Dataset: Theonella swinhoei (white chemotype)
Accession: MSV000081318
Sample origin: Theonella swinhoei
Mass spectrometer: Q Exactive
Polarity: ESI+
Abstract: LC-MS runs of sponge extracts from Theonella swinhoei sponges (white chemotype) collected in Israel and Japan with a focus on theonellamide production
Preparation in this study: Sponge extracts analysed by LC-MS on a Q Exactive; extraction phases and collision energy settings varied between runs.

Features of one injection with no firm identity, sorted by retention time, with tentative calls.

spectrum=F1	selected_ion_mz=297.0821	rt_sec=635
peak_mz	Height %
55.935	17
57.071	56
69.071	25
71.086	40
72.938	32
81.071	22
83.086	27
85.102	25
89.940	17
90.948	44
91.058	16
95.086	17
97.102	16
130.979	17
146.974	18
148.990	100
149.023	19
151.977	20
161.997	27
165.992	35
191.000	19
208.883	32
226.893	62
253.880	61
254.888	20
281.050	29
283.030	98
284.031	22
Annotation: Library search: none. No confident formula. Small ions: 95.086 C7H11+, 85.102 C6H13+, 83.086 C6H11+, 81.071 C6H9+, 71.086 C5H11+, 69.071 C5H9+, 57.071 C4H9+.

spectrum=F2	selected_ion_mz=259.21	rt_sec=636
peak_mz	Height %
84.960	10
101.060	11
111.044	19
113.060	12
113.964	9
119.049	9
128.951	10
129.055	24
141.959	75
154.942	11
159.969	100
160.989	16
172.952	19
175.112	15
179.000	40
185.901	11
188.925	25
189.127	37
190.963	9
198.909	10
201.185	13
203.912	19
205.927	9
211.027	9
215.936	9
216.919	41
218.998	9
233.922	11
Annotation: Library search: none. No confident formula.

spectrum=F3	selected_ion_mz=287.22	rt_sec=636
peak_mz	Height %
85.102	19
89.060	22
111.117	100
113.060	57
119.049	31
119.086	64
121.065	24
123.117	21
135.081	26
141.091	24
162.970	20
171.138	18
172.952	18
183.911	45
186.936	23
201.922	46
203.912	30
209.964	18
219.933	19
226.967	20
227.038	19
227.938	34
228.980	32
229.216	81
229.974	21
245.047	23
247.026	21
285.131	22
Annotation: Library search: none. No confident formula. Small ions: 123.117 C9H15+, 85.102 C6H13+.

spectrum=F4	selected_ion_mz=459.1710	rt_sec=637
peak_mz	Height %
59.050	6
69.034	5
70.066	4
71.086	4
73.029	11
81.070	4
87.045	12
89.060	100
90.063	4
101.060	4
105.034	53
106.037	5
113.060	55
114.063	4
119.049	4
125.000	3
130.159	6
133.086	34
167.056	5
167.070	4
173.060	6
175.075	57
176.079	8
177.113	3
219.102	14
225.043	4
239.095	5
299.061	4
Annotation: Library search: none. No confident formula. Small ions: 133.086 C6H13O3+, 130.159 C8H20N+, 113.060 C6H9O2+, 89.060 C4H9O2+, 87.045 C4H7O2+, 73.029 C3H5O2+, 69.034 C4H5O+, 59.050 C3H7O+. Commonly read as 133.086 (polyethylene glycol unit), 89.060 (polyethylene glycol unit), though other structures fit.

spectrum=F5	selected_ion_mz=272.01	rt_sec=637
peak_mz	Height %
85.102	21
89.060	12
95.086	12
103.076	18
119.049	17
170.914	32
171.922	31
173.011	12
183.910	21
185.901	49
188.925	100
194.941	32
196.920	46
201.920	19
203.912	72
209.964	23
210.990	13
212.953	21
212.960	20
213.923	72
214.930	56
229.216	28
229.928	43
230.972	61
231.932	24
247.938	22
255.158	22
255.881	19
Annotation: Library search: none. No confident formula.

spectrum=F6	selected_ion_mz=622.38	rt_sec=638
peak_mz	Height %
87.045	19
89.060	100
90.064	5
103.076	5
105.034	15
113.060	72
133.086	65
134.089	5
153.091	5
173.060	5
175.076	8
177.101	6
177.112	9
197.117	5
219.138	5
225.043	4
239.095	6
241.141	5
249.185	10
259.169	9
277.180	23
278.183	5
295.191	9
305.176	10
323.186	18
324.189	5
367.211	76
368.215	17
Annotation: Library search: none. No confident formula. Small ions: 113.060 C6H9O2+, 89.060 C4H9O2+, 87.045 C4H7O2+. Commonly read as 89.060 (polyethylene glycol unit), though other structures fit.

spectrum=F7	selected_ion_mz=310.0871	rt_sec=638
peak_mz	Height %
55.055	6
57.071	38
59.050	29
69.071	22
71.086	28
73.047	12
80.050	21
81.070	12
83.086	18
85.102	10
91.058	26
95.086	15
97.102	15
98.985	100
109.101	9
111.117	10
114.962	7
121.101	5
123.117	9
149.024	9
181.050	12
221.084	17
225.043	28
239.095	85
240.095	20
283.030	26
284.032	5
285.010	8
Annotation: Reads as iron adduct ion (FeC11H25NO3Cl+). This scan alone may not settle the call.

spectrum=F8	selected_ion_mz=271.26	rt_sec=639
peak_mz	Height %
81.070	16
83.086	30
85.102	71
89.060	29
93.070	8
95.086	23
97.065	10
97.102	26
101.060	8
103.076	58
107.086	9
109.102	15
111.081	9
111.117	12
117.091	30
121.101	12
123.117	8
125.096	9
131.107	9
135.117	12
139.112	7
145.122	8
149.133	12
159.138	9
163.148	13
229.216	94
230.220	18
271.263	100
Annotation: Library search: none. No confident formula.

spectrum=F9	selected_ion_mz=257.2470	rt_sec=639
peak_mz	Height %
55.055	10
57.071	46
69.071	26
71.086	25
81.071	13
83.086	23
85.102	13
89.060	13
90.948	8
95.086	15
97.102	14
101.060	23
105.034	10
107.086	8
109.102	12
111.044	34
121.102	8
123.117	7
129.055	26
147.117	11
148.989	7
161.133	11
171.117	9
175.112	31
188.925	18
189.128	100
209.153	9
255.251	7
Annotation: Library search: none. No confident formula. Small ions: 101.060 C5H9O2+, 97.102 C7H13+, 89.060 C4H9O2+, 85.102 C6H13+, 83.086 C6H11+, 71.086 C5H11+, 69.071 C5H9+.

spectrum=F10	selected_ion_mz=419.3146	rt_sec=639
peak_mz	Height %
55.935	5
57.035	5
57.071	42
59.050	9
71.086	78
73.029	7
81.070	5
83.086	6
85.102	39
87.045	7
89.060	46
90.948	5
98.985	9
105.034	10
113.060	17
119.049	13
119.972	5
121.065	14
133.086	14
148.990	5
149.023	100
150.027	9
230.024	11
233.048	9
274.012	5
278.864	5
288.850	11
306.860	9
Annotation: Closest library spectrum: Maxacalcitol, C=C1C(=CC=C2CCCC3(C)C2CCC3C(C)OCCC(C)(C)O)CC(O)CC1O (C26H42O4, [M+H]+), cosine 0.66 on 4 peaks; too weak to name it. No confident formula. Small ions: 133.086 C6H13O3+, 121.065 C8H9O+, 113.060 C6H9O2+, 89.060 C4H9O2+, 87.045 C4H7O2+, 85.102 C6H13+, 83.086 C6H11+, 81.070 C6H9+, 73.029 C3H5O2+, 71.086 C5H11+, 59.050 C3H7O+. Commonly read as 89.060 (polyethylene glycol unit), though other structures fit.

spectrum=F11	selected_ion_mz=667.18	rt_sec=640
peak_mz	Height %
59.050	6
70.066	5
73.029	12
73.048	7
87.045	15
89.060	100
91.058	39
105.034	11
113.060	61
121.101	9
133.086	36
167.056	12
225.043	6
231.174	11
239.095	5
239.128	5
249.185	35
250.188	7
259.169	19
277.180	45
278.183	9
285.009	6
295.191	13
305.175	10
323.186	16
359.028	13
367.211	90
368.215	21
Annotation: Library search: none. No confident formula. Small ions: 133.086 C6H13O3+, 121.101 C9H13+, 113.060 C6H9O2+, 89.060 C4H9O2+, 87.045 C4H7O2+, 73.029 C3H5O2+, 70.066 C4H8N+, 59.050 C3H7O+. Commonly read as 133.086 (polyethylene glycol unit), 89.060 (polyethylene glycol unit), though other structures fit.

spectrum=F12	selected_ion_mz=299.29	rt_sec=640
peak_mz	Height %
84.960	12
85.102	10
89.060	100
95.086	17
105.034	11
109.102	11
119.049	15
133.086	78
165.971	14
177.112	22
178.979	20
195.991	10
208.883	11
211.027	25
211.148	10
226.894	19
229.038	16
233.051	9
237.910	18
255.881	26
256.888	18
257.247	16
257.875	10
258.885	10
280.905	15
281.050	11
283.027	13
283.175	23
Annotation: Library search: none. No confident formula. Small ions: 95.086 C7H11+, 89.060 C4H9O2+, 85.102 C6H13+. Commonly read as 89.060 (polyethylene glycol unit), though other structures fit.

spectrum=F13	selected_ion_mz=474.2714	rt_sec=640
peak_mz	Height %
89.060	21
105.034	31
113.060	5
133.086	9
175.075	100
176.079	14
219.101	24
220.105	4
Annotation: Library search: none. No confident formula. Small ions: 133.086 C6H13O3+, 113.060 C6H9O2+, 89.060 C4H9O2+. Commonly read as 89.060 (polyethylene glycol unit), though other structures fit.

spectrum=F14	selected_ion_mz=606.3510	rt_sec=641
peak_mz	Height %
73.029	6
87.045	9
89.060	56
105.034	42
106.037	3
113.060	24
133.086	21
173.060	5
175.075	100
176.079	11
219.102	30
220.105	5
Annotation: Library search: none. No confident formula. Small ions: 113.060 C6H9O2+, 89.060 C4H9O2+, 87.045 C4H7O2+, 73.029 C3H5O2+. Commonly read as 89.060 (polyethylene glycol unit), though other structures fit.

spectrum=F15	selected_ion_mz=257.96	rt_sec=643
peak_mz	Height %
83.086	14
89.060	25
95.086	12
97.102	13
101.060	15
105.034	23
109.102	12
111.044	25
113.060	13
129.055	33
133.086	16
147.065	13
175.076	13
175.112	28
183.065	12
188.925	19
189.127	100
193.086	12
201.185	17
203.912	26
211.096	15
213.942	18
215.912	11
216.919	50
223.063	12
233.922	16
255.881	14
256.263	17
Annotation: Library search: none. No confident formula.

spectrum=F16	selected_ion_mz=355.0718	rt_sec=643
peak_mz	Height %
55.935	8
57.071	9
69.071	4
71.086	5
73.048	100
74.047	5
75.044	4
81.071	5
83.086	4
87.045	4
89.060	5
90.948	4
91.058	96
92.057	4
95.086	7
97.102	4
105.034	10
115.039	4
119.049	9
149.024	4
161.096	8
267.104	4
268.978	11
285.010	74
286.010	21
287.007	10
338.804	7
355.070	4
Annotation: Reads as siloxane background ion.

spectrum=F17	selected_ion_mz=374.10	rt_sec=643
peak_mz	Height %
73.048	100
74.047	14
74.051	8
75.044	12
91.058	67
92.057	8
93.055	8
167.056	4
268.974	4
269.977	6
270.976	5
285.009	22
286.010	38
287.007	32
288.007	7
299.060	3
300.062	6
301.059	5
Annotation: Reads as metal adduct ion.

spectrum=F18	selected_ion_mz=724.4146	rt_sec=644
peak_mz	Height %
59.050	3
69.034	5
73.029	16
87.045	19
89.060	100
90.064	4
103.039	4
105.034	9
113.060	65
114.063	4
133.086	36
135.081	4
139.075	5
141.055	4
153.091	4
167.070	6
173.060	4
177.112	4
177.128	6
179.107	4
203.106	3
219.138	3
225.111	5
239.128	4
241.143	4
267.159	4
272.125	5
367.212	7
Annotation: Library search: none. No confident formula. Small ions: 113.060 C6H9O2+, 89.060 C4H9O2+, 87.045 C4H7O2+, 73.029 C3H5O2+, 69.034 C4H5O+. Commonly read as 89.060 (polyethylene glycol unit), though other structures fit.

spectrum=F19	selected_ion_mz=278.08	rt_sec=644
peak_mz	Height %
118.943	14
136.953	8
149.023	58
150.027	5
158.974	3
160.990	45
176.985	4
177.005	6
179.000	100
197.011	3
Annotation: Reads as metal adduct ion.
